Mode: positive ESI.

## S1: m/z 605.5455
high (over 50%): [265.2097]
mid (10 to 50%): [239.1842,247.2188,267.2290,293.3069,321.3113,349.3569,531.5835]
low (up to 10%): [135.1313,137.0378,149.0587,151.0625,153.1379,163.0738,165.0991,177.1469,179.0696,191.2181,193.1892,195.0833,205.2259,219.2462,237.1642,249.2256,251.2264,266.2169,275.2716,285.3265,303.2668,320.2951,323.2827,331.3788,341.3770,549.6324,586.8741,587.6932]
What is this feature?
Ion formula C39H73O4+; adduct and structure open. A better scan would help confirm this. tR 3156 s.

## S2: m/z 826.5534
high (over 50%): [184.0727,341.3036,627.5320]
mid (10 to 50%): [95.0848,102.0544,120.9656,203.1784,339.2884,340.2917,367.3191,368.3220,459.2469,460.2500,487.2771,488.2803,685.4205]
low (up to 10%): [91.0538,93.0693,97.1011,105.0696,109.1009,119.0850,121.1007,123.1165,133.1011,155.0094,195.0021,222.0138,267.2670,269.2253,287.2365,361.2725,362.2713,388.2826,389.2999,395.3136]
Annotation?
Likely formula C45H80NO10P ([M+H]+, ion C45H81NO10P+). tR 3106 s.
Assigned peaks: m/z 91.0538 C7H7+; m/z 93.0693 C7H9+; m/z 95.0848 C7H11+; m/z 97.1011 C7H13+; m/z 102.0544 C4H8NO2+; m/z 105.0696 C8H9+; m/z 109.1009 C8H13+; m/z 119.0850 C9H11+; m/z 121.1007 C9H13+; m/z 123.1165 C9H15+; m/z 133.1011 C10H13+; m/z 155.0094 C3H8O5P+; m/z 184.0727 C5H15NO4P+; m/z 203.1784 C15H23+; m/z 267.2670 C18H35O+; m/z 269.2253 C20H29+; m/z 287.2365 C20H31O+; m/z 339.2884 C21H39O3+; m/z 341.3036 C21H41O3+; m/z 361.2725 C23H37O3+; m/z 367.3191 C23H43O3+; m/z 388.2826 C24H38NO3+; m/z 395.3136 C24H43O4+; m/z 627.5320 C41H71O4+
Possible structures for C45H80NO10P [M+H]+ (probability): CCCCCC=CCC=CCC=CCC=CCCCC(=O)OC(COC(=O)CCCCCCCCCCCCCCCCC)COP(=O)(O)OCCNCC(=O)O (0.14); something else (0.86)

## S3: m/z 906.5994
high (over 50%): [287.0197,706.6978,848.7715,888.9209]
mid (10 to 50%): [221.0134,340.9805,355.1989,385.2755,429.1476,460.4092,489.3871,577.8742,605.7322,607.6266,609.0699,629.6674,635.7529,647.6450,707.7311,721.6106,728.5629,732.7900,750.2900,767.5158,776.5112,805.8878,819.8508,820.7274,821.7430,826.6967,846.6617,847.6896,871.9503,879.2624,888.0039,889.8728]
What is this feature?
Tentative composition C47H89NO13P+. A better scan would help confirm this. tR 3093 s.

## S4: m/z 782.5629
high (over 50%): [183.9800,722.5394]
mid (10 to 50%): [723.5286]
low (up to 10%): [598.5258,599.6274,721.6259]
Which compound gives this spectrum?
Tentative composition C44H81NO8P+. A better scan would help confirm this. tR 3141 s.

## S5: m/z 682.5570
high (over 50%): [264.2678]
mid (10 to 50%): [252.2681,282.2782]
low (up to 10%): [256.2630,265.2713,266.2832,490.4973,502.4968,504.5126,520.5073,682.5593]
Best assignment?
Probably HexCer 34:1;O2, C40H77NO8, as [M+H-H2O]+. tR 3142 s.
Assigned peaks: m/z 252.2681 C17H34N+; m/z 264.2678 C18H34N+; m/z 282.2782 C18H36NO+; m/z 504.5126 C34H66NO+; m/z 520.5073 C34H66NO2+; m/z 682.5593 C40H76NO7+ (precursor)

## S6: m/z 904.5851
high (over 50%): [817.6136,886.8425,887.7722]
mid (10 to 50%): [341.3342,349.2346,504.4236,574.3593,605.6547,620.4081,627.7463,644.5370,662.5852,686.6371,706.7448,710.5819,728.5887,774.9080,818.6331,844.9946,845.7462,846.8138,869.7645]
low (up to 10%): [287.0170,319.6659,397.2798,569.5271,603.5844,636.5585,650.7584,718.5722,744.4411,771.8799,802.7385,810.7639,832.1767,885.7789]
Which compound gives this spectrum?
Tentative composition C47H87NO13P+. Some main peaks are unassigned, so the spectrum may be mixed. tR 3081 s.

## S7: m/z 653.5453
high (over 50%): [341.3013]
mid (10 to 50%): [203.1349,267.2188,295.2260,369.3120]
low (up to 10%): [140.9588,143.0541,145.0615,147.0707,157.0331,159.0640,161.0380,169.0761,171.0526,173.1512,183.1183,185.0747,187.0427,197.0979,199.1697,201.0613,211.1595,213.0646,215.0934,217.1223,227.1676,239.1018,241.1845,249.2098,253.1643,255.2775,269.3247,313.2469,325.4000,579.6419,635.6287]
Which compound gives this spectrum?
Ion formula C43H73O4+; adduct and structure open. A better scan would help confirm this. Some main peaks are unassigned, so the spectrum may be mixed. tR 3125 s.

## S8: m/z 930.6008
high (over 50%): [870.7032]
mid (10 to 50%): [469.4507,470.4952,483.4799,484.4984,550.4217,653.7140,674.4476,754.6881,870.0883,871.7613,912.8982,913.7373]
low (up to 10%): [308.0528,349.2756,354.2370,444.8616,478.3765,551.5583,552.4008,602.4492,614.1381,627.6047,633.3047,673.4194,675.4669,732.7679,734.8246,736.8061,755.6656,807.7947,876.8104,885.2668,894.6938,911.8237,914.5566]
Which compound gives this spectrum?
Tentative composition C49H89NO13P+. Some main peaks are unassigned, so the spectrum may be mixed. tR 3126 s.

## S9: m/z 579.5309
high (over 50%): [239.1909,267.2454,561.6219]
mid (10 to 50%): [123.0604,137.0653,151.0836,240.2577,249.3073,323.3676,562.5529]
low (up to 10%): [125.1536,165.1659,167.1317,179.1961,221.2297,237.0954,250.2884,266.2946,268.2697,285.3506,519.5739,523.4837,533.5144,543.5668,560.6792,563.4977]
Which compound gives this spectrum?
Ion formula C37H71O4+; adduct and structure open. A better scan would help confirm this. tR 3152 s.

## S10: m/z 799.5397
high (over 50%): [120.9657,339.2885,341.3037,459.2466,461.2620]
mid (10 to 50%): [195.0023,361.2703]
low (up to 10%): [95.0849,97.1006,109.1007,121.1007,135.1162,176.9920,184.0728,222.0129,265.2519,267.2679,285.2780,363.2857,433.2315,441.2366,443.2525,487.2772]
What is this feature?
Tentative composition C42H81NaO10P+. tR 3104 s.
Assigned peaks: m/z 195.0023 C3H9NaO6P+; m/z 339.2885 C21H39O3+; m/z 341.3037 C21H41O3+; m/z 361.2703 C21H38NaO3+; m/z 363.2857 C21H40NaO3+; m/z 459.2466 C21H41NaO7P+; m/z 461.2620 C21H43NaO7P+

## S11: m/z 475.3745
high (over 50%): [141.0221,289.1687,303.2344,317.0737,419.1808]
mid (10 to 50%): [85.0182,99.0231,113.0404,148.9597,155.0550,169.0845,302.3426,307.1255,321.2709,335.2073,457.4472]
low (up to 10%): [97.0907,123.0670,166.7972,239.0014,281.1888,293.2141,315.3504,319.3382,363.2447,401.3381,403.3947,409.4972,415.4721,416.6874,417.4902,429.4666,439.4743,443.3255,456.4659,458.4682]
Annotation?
Tentative composition C30H51O4+. Some main peaks are unassigned, so the spectrum may be mixed. tR 3090 s.

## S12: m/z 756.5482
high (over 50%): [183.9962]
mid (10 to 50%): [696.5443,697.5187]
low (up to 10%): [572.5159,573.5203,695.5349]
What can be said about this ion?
Tentative composition C42H79NO8P+. A better scan would help confirm this. tR 3095 s.

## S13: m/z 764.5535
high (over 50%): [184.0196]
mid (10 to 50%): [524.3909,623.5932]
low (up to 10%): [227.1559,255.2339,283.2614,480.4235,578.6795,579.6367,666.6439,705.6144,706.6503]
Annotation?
Tentative composition C44H79NO7P+. A better scan would help confirm this. Some main peaks are unassigned, so the spectrum may be mixed. tR 3135 s.

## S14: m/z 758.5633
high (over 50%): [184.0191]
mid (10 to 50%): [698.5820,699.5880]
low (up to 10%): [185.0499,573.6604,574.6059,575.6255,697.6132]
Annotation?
Ion formula C42H81NO8P+; adduct and structure open. A better scan would help confirm this. Some main peaks are unassigned, so the spectrum may be mixed. tR 3132 s.

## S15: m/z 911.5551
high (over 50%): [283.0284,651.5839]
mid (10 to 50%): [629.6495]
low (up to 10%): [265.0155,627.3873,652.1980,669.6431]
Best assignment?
Likely formula C47H85O13P ([M+Na]+, ion C47H85NaO13P+). A better scan would help confirm this. tR 3097 s.

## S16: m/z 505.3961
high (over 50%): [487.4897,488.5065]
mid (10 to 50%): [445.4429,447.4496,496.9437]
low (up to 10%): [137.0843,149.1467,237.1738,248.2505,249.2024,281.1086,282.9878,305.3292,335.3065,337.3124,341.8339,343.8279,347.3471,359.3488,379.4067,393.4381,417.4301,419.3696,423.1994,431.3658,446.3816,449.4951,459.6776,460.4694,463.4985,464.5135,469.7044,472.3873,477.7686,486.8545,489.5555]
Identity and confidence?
Ion formula C30H53N2O4+; adduct and structure open. A better scan would help confirm this. Some main peaks are unassigned, so the spectrum may be mixed. tR 3078 s.

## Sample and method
Source: Homo sapiens
MS platform: LTQ Orbitrap Velos
Preparation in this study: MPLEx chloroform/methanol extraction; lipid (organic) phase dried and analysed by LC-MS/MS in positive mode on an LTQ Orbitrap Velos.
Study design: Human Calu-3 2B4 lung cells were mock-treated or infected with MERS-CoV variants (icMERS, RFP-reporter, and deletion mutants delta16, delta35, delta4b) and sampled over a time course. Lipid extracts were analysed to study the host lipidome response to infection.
Treatment: MERS-CoV delta4b mutant infection
Method: lipidomics, positive mode
Material: Calu-3 2B4 cells
Time: 7 hours
Project: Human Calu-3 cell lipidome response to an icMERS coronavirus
